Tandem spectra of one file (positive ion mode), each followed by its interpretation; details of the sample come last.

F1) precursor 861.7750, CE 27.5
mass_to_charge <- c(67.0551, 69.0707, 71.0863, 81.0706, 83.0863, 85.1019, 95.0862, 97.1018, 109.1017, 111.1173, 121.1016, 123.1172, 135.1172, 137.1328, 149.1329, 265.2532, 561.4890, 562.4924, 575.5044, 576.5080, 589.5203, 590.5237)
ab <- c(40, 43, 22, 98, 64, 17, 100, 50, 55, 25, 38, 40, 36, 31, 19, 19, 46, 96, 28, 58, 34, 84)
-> Best ion formula, uncertain: C54H102NO6+. RT = 21.0 min

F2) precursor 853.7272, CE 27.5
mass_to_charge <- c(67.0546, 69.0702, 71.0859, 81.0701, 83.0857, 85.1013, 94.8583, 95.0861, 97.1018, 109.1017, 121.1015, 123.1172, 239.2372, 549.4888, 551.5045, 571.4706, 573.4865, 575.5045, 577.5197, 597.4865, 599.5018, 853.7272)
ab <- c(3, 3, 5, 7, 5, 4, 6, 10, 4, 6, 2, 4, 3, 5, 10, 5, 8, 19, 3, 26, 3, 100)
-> Best ion formula, uncertain: C53H98NaO6+. RT = 21.1 min.
Fragment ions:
- 67.0546 C5H7+
- 69.0702 C5H9+
- 71.0859 C5H11+
- 81.0701 C6H9+
- 83.0857 C6H11+
- 85.1013 C6H13+
- 95.0861 C7H11+
- 97.1018 C7H13+
- 109.1017 C8H13+
- 239.2372 C16H31O+
- 571.4706 C35H64NaO4+
- 573.4865 C35H66NaO4+
- 597.4865 C37H66NaO4+
- 599.5018 C37H68NaO4+
- 853.7272 C53H98NaO6+ precursor

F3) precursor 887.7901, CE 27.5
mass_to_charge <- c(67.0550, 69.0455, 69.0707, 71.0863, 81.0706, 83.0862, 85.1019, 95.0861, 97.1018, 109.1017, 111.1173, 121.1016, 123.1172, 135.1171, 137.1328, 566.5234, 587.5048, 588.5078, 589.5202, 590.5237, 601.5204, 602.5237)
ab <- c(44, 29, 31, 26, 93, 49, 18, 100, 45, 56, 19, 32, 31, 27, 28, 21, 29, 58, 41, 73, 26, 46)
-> Best ion formula, uncertain: C56H104NO6+. RT = 21.2 min

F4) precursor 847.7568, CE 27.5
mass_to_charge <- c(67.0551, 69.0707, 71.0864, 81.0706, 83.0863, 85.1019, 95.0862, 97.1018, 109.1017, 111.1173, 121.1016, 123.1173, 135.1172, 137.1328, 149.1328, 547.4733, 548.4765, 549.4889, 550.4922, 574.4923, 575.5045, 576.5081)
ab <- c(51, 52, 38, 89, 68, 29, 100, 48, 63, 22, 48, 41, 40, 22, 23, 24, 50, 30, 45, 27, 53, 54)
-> Low-mass fragments fit 111.1173 C8H15+, 109.1017 C8H13+, 97.1018 C7H13+, 95.0862 C7H11+, 85.1019 C6H13+, 83.0863 C6H11+, 81.0706 C6H9+, 71.0864 C5H11+, 69.0707 C5H9+, 67.0551 C5H7+. RT = 21.0 min

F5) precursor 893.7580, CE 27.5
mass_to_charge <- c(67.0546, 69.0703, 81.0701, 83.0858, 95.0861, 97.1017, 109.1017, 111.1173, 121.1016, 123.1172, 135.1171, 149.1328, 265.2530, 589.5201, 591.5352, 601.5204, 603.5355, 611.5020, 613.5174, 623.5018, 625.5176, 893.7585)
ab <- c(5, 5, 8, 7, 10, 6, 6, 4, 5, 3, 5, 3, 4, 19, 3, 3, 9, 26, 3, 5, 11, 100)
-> C56H102NaO6+; most likely C56H102O6 as [M+Na]+. No structure assigned. Class: Glycerolipids. (p = 0.80). RT = 21.0 min.
Fragment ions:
- 67.0546 C5H7+
- 69.0703 C5H9+
- 81.0701 C6H9+
- 83.0858 C6H11+
- 95.0861 C7H11+
- 97.1017 C7H13+
- 109.1017 C8H13+
- 111.1173 C8H15+
- 265.2530 C18H33O+
- 591.5352 C36H72NaO4+
- 611.5020 C38H68NaO4+
- 613.5174 C38H70NaO4+
- 623.5018 C39H68NaO4+
- 625.5176 C39H70NaO4+
- 893.7585 C56H102NaO6+ precursor

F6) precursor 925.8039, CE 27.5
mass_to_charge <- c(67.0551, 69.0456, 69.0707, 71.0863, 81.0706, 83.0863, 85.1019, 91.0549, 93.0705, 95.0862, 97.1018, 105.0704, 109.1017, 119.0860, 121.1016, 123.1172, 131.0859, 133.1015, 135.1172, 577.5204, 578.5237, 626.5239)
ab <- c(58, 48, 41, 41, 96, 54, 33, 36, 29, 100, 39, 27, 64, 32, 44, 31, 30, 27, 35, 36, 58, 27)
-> Best ion formula, uncertain: C59H106NO6+. RT = 20.9 min

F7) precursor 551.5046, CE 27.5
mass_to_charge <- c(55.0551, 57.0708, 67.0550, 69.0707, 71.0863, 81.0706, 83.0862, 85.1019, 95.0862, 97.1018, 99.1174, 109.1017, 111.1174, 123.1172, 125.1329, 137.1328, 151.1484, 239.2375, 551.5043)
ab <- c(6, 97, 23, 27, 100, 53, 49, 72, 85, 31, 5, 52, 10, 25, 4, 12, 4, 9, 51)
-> Best ion formula, uncertain: C35H67O4+. RT = 21.1 min.
Fragment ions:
- 55.0551 C4H7+
- 57.0708 C4H9+
- 67.0550 C5H7+
- 69.0707 C5H9+
- 71.0863 C5H11+
- 81.0706 C6H9+
- 83.0862 C6H11+
- 85.1019 C6H13+
- 95.0862 C7H11+
- 97.1018 C7H13+
- 99.1174 C7H15+
- 109.1017 C8H13+
- 111.1174 C8H15+
- 125.1329 C9H17+
- 151.1484 C11H19+
- 239.2375 C16H31O+
- 551.5043 C35H67O4+ precursor

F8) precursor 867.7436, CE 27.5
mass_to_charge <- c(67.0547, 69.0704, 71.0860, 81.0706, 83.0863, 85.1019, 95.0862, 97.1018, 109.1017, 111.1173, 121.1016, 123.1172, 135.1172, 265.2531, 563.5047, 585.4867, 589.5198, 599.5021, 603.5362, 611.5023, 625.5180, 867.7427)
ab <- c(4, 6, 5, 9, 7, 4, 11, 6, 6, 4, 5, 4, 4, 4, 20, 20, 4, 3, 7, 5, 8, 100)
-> Best ion formula, uncertain: C54H100NaO6+. RT = 21.0 min.
Fragment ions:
- 67.0547 C5H7+
- 69.0704 C5H9+
- 71.0860 C5H11+
- 81.0706 C6H9+
- 83.0863 C6H11+
- 85.1019 C6H13+
- 95.0862 C7H11+
- 97.1018 C7H13+
- 109.1017 C8H13+
- 111.1173 C8H15+
- 265.2531 C18H33O+
- 585.4867 C36H66NaO4+
- 599.5021 C37H68NaO4+
- 611.5023 C38H68NaO4+
- 625.5180 C39H70NaO4+
- 867.7427 C54H100NaO6+ precursor

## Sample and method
Source: Homo sapiens
Instrument: Thermo Q Exactive Orbitrap
Study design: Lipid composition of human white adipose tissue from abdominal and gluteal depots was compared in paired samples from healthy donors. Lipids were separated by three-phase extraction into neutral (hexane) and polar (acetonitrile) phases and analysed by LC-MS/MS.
This injection: clinical group: healthy; material: adipose tissue; extract: hexane phase (neutral lipids); sample source: Gluteal WAT; extraction phase: HEX
Title: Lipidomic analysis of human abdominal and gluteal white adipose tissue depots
